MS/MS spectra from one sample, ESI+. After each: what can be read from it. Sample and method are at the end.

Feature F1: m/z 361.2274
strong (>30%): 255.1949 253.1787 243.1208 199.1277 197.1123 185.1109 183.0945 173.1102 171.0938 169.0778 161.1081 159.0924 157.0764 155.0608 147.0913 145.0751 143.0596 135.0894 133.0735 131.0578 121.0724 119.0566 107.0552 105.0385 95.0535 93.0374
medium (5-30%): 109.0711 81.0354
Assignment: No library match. No confident formula. Fragments with one fitting formula: 157.0764 C10H9N2+, 155.0608 C10H7N2+. Eluted at 361 s.

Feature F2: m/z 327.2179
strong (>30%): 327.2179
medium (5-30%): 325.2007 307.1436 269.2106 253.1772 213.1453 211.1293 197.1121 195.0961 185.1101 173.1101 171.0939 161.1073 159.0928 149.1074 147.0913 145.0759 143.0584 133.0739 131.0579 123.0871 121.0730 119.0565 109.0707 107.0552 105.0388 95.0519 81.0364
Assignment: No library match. No confident formula. Fragments with one fitting formula: 161.1073 C10H13N2+, 149.1074 C9H13N2+, 145.0759 C9H9N2+. Eluted at 362 s.

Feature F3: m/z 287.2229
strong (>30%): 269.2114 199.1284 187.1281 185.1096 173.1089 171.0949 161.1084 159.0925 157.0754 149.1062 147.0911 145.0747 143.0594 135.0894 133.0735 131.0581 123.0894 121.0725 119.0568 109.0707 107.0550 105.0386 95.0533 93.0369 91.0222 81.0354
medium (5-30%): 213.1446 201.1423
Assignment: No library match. No confident formula. Mass differences fit H2O to 269.2114. Eluted at 362 s.

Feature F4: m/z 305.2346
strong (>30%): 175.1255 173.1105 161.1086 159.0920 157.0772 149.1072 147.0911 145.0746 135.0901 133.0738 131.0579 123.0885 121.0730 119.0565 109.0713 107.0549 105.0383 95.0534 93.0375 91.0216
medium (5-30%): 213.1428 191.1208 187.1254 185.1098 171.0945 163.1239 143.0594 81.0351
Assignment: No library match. No confident formula. Fragments with one fitting formula: 149.1072 C9H13N2+. Eluted at 362 s.

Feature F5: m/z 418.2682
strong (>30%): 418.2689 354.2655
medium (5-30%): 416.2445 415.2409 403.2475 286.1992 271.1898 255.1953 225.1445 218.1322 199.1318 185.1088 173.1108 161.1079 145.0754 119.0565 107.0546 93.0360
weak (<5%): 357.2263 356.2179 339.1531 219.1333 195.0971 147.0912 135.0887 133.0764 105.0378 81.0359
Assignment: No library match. No confident formula. Fragments with one fitting formula: 161.1079 C10H13N2+, 145.0754 C9H9N2+. Eluted at 364 s.

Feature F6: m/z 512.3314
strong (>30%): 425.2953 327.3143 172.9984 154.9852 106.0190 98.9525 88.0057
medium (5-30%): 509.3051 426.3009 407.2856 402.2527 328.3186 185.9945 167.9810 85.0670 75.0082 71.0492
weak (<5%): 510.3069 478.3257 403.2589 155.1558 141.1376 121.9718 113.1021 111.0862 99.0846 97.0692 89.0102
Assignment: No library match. No confident formula. Fragments with one fitting formula: 75.0082 C2H3O3+, 71.0492 C4H7O+. Eluted at 365 s.

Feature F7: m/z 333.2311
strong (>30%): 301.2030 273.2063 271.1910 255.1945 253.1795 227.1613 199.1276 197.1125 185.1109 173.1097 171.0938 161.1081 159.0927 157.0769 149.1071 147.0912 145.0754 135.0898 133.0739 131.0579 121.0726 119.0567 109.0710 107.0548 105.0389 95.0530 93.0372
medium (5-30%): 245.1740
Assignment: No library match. No confident formula. Fragments with one fitting formula: 149.1071 C9H13N2+, 145.0754 C9H9N2+. Eluted at 366 s.

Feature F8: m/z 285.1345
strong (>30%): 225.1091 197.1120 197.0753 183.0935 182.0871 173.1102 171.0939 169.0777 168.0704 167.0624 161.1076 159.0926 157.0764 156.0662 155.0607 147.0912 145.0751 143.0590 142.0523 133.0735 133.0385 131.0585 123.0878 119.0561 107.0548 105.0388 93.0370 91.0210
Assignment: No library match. No confident formula. Fragments with one fitting formula: 161.1076 C10H13N2+, 157.0764 C10H9N2+, 155.0607 C10H7N2+. Eluted at 370 s.

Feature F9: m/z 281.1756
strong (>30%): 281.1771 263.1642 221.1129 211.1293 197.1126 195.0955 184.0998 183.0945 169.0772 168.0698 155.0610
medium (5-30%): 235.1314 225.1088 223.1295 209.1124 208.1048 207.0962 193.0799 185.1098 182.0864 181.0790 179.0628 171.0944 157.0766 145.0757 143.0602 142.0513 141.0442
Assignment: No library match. No confident formula. Mass differences fit H2O to 263.1642. Fragments with one fitting formula: 157.0766 C10H9N2+, 155.0610 C10H7N2+, 145.0757 C9H9N2+, 143.0602 C9H7N2+, 141.0442 C9H5N2+. Eluted at 373 s.

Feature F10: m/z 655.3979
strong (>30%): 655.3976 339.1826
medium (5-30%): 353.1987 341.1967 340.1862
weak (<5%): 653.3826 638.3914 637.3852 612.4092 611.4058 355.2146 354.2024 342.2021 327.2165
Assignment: C40H56NaO6+; most likely C40H56O6 as [M+Na]+. No structure assigned. Eluted at 374 s.

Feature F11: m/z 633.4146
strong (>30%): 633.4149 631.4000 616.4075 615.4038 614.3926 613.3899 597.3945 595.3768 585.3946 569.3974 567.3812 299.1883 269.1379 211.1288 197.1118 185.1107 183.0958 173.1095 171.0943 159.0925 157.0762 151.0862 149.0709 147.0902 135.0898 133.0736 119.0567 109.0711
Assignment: Best ion formula, uncertain: C40H57O6+. Another ion of the same compound would help confirm this. Eluted at 376 s.

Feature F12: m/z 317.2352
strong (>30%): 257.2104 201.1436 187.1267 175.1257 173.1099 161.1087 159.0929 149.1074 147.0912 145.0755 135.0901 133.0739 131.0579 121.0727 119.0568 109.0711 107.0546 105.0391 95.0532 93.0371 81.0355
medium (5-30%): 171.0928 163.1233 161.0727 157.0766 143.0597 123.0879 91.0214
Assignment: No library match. No confident formula. Fragments with one fitting formula: 163.1233 C10H15N2+, 157.0766 C10H9N2+, 149.1074 C9H13N2+. Eluted at 378 s.

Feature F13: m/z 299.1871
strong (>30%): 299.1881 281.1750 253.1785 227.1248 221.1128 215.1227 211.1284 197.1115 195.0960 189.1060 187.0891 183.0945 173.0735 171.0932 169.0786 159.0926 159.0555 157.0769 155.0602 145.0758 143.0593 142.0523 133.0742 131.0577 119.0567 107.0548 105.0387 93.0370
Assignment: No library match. No confident formula. Mass differences fit H2O to 281.1750. Fragments with one fitting formula: 145.0758 C9H9N2+. Eluted at 382 s.

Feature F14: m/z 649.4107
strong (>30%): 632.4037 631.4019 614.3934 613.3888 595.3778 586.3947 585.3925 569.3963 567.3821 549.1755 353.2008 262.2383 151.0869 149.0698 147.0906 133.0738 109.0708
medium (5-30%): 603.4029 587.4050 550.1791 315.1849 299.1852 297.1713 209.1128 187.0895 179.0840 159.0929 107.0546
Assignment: Best ion formula, uncertain: C40H57O7+. A better scan would help confirm this. Much of the strong signal is not assigned to this ion. Eluted at 384 s.

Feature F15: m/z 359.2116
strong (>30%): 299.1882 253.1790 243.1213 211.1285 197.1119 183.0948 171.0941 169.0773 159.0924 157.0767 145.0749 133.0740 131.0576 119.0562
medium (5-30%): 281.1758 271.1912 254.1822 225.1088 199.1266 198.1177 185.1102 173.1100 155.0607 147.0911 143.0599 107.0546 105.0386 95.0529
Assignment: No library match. No confident formula. Fragments with one fitting formula: 155.0607 C10H7N2+, 143.0599 C9H7N2+. Eluted at 387 s.

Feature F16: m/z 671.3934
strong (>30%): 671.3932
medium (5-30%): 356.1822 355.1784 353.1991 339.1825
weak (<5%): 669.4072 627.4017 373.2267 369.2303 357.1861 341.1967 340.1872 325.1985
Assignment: Best ion formula, uncertain: C40H56NaO7+. Another ion of the same compound would help confirm this. Eluted at 388 s.

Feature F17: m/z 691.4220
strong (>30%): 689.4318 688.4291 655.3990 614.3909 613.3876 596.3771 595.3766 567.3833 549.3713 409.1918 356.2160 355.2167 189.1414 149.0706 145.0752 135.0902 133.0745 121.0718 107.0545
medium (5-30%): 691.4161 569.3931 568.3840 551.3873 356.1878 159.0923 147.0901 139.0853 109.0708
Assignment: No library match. No confident formula. Mass differences fit 2 H2O to 655.3990. Eluted at 388 s.

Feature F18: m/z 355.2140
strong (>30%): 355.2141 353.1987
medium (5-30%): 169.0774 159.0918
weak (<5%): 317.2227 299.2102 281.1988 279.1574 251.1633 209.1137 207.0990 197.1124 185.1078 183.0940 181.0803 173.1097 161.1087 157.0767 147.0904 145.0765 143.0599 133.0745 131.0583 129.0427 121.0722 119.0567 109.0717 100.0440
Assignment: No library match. No confident formula. Fragments with one fitting formula: 145.0765 C9H9N2+, 143.0599 C9H7N2+. Eluted at 390 s.

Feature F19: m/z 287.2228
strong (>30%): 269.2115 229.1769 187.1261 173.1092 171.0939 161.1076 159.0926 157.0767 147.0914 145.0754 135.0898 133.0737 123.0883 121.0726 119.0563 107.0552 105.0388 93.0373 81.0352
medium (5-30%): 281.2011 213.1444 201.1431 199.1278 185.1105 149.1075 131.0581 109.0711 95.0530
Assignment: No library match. No confident formula. Mass differences fit H2O to 269.2115. Fragments with one fitting formula: 161.1076 C10H13N2+, 149.1075 C9H13N2+, 145.0754 C9H9N2+. Eluted at 390 s.

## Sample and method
Sample origin: Sarcophyton glaucum
Mass spectrometer: maXis
Run details: material: soft coral tissue, dried; genotype: clade F; extract: dichloromethane-methanol (1:1); method: C18 reverse phase, ESI positive, maXis; latitude and longitude as deposited: 7.27 N, 134.53 E
Project: Sarcophyton coral samples from Palau
